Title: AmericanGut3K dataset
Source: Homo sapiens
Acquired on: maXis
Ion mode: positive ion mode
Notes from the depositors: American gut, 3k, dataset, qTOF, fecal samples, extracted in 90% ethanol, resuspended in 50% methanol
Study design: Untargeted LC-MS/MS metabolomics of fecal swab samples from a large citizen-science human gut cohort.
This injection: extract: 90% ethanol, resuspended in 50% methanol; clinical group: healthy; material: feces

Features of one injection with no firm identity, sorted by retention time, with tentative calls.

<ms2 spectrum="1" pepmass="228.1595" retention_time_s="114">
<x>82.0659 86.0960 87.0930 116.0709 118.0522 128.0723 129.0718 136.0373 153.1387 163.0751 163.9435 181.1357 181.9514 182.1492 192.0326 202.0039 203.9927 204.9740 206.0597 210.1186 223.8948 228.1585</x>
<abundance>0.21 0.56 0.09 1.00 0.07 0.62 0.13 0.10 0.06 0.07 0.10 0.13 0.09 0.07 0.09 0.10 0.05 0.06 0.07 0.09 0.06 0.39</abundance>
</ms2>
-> Composition C12H22NO3+; not identified further. This scan alone may not settle the call.
Peak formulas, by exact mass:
- m/z 228.1585 C12H22NO3+ (precursor)
- m/z 116.0709 C5H10NO2+
- m/z 86.0960 C5H12N+
- m/z 82.0659 C5H8N+

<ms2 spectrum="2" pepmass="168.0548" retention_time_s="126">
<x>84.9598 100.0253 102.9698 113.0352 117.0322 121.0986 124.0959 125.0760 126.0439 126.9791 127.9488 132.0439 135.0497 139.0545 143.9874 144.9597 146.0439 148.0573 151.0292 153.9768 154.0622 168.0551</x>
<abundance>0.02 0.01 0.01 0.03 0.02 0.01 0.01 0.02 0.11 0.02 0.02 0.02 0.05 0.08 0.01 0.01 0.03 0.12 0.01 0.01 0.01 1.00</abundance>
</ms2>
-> Precursor loses NH3 to 151.0292, C2H2O to 126.0439.

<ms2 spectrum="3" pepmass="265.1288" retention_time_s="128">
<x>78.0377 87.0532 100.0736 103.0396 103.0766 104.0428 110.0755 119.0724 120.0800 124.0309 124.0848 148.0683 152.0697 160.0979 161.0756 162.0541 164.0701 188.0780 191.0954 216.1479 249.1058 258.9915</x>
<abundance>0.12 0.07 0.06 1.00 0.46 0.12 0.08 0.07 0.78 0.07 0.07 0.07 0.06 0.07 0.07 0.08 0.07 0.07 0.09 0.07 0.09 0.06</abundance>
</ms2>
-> Precursor loses C6H10O5 to 103.0766. By mass alone: 120.0800 C8H10N+, 103.0396 C4H7O3+.

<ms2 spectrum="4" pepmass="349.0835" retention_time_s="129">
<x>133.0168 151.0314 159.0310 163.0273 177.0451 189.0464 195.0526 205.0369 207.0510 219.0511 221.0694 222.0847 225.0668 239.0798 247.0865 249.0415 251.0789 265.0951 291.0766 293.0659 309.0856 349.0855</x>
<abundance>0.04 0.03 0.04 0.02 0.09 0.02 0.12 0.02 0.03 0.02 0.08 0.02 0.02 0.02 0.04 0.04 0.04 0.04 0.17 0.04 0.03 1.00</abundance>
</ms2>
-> Likely metal adduct ion.

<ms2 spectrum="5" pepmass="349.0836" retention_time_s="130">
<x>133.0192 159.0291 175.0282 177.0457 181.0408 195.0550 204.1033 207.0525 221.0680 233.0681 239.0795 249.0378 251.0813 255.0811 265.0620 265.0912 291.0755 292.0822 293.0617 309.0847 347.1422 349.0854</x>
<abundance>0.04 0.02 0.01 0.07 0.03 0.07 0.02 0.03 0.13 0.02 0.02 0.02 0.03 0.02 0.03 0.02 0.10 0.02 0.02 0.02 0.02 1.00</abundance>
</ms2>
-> Likely metal adduct ion.

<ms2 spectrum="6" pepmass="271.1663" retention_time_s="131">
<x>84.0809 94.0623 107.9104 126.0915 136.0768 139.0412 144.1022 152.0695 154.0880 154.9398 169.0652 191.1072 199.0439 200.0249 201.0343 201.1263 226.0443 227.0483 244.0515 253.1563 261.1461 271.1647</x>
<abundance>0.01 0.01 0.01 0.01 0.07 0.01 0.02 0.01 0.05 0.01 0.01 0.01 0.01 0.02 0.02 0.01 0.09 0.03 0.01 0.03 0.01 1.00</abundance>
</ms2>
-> Precursor loses H2O to 253.1563. By mass alone: 144.1022 C7H14NO2+, 126.0915 C7H12NO+, 84.0809 C5H10N+.

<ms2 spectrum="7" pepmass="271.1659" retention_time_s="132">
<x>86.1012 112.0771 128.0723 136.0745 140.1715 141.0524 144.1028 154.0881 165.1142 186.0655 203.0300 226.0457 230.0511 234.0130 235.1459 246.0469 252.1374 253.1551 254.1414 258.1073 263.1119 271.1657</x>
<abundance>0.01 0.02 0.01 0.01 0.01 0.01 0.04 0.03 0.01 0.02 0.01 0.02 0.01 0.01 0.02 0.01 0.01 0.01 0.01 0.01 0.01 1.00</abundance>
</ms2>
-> Precursor loses H2O to 253.1551.

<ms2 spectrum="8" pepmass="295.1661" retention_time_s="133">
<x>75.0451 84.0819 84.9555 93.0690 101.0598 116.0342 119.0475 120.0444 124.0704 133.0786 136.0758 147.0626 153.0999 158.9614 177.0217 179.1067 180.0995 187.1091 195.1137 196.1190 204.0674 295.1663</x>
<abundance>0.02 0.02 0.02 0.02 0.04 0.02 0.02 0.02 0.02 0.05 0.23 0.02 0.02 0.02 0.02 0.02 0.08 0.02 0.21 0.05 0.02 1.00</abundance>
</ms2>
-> Composition C15H23N2O4+; not identified further. This scan alone may not settle the call.

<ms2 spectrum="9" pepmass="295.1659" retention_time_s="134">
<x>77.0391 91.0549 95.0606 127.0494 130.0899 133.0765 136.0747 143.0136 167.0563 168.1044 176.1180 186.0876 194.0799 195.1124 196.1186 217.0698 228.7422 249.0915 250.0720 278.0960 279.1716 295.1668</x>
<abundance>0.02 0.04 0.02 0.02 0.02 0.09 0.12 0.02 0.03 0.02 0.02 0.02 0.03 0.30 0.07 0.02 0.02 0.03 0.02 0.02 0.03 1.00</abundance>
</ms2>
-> C15H23N2O4+; most likely C15H22N2O4 as [M+H]+. No structure assigned.
Peak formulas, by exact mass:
- m/z 295.1668 C15H23N2O4+ (precursor)
- m/z 195.1124 C10H15N2O2+
- m/z 194.0799 C10H12NO3+
- m/z 167.0563 C8H9NO3+•
- m/z 136.0747 C8H10NO+
- m/z 133.0765 C8H9N2+
- m/z 127.0494 C5H7N2O2+
- m/z 95.0606 C5H7N2+
- m/z 91.0549 C7H7+
- m/z 77.0391 C6H5+

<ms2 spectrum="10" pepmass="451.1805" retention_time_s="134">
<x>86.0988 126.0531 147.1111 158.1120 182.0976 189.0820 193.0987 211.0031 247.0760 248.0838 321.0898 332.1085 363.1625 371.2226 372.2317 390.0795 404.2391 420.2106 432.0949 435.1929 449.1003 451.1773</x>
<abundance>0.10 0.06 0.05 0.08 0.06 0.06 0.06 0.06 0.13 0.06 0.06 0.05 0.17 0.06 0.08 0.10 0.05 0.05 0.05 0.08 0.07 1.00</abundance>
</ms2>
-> Precursor loses SO3 to 371.2226.

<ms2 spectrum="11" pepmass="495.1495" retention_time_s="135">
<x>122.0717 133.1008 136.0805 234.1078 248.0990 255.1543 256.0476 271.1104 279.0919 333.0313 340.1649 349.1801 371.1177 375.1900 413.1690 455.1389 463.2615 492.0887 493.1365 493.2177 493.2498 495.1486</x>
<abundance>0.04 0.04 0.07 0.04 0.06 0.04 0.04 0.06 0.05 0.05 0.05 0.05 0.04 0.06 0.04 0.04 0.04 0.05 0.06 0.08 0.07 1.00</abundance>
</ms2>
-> Ion formula probably C19H28KN4O9+. This ion alone may not settle the call.

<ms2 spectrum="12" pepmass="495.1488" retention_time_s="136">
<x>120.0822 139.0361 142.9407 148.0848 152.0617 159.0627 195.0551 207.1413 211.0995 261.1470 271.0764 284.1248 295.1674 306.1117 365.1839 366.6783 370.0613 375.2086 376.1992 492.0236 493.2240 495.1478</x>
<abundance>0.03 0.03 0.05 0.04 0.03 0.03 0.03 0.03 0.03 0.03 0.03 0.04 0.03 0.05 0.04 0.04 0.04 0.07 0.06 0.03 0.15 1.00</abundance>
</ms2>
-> Ion formula probably C19H28KN4O9+. This ion alone may not settle the call.

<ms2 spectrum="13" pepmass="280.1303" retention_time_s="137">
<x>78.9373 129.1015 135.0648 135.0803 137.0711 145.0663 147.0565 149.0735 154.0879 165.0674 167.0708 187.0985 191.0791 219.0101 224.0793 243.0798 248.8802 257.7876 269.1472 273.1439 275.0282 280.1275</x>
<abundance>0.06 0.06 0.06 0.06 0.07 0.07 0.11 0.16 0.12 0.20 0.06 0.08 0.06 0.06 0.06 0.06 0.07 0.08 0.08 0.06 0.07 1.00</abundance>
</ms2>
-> Ion formula probably C13H18N3O4+. This scan alone may not settle the call.

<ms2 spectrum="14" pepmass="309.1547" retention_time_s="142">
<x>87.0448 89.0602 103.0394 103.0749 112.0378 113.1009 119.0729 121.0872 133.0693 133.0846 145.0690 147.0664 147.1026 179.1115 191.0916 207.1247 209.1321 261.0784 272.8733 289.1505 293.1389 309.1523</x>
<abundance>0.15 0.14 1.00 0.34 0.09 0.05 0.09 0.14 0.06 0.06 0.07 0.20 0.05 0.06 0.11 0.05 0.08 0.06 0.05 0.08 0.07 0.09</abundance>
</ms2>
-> Ion formula probably C13H25O8+.
Ranked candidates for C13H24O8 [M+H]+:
- CCOC(=O)CCOCCOCCOCCOCC(=O)O, p=9%
- O=C(OCCCCO)OCCCOC(=O)OCCCCO, p=3%
- O=C(O)COCCOCCOCCOCCC1OCCO1, p=3%
- not listed, p=85%
Peak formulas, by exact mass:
- m/z 309.1523 C13H25O8+ (precursor)
- m/z 191.0916 C8H15O5+
- m/z 133.0846 C6H13O3+
- m/z 103.0749 C5H11O2+
- m/z 103.0394 C4H7O3+
- m/z 89.0602 C4H9O2+
- m/z 87.0448 C4H7O2+

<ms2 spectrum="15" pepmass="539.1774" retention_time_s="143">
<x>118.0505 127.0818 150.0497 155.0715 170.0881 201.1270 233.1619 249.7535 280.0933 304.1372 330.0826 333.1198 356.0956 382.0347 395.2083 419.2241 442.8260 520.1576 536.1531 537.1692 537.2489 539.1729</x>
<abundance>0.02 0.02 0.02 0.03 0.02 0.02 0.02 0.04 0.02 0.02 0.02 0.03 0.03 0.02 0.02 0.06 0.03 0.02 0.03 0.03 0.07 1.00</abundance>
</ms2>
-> By mass alone: 118.0505 C4H8NO3+.

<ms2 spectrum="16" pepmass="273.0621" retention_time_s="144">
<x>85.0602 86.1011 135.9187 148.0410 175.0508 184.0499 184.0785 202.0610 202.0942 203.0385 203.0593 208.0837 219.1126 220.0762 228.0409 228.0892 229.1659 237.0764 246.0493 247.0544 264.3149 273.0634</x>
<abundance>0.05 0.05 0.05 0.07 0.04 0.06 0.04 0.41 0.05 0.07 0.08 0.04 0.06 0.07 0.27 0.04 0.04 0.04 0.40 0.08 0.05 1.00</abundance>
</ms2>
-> Precursor loses CH3NO to 228.0409. Formula candidates: C12H9N4O4+ (score 0.66, explains 39%). If right, neutral C12H8N4O4, [M+H]+. Assuming C12H9N4O4+: assigned ions: 246.0493 C11H8N3O4+, 228.0409 C11H6N3O3+, 202.0610 C10H8N3O2+, 184.0499 C10H6N3O+, 175.0508 C9H7N2O2+.

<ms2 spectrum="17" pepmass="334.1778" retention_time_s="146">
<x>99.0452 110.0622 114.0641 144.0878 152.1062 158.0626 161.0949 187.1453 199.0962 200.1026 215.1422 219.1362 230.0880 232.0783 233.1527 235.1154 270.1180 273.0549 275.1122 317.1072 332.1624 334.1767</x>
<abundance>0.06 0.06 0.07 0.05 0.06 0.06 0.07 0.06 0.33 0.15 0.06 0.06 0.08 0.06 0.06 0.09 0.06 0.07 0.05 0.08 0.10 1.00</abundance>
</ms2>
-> Formula candidates: C15H29NO5P+ (score 0.29, explains 45%).

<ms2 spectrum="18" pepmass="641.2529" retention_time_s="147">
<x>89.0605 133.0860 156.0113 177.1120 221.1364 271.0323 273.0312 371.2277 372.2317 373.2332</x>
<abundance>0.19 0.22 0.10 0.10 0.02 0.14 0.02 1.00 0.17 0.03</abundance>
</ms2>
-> By mass alone: 133.0860 C6H13O3+, 89.0605 C4H9O2+.

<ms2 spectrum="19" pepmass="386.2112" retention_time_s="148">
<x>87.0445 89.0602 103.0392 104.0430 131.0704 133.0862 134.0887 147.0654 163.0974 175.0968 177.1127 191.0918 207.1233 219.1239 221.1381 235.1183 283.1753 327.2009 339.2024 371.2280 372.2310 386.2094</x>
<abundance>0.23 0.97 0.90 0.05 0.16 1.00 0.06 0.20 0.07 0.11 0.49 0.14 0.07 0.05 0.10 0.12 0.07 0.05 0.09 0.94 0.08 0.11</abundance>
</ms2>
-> Probably not a sample metabolite as such: magnesium adduct ion, MgC13H34N2O9+.

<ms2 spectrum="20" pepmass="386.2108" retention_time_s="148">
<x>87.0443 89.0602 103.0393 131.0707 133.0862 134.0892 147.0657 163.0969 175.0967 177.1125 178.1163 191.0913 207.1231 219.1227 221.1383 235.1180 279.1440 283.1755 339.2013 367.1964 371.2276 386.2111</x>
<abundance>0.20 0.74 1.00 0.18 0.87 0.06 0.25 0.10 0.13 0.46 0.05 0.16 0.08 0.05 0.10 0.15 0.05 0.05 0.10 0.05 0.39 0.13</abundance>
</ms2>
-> Probably not a sample metabolite as such: magnesium adduct ion, MgC13H34N2O9+.

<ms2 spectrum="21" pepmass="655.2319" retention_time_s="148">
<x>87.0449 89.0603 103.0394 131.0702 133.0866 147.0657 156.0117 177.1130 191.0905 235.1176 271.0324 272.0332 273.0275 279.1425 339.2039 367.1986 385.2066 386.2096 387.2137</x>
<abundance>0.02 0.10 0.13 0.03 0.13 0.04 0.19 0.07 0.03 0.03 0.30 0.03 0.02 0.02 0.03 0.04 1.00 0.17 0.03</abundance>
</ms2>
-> By mass alone: 133.0866 C6H13O3+, 103.0394 C4H7O3+, 89.0603 C4H9O2+.

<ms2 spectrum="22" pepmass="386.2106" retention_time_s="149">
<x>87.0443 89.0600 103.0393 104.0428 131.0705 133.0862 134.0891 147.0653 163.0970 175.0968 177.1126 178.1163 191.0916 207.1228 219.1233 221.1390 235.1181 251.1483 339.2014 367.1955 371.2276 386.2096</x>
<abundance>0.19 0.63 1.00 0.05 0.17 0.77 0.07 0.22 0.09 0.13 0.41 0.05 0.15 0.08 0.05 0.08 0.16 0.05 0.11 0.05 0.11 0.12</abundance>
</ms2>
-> Probably not a sample metabolite as such: magnesium adduct ion, MgC13H34N2O9+.
